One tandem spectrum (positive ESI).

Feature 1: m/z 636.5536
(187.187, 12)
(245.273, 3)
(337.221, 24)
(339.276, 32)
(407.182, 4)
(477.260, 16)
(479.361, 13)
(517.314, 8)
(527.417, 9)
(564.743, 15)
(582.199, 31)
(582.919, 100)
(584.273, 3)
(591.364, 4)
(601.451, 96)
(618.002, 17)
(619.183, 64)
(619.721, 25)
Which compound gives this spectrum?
Best ion formula, uncertain: C39H74NO5+. This scan alone may not settle the call. Some main peaks are unassigned, so the spectrum may be mixed. Retention time: 0.9 min.

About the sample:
Organism: Mus musculus
MS platform: LTQ-FT Thermo Scientific
Sample metadata: genotype: wild type; method: TG positive mode LC-MS, LTQ ion trap; material: hepatocyte lipid droplets; treatment: fed high-fat diet
Study: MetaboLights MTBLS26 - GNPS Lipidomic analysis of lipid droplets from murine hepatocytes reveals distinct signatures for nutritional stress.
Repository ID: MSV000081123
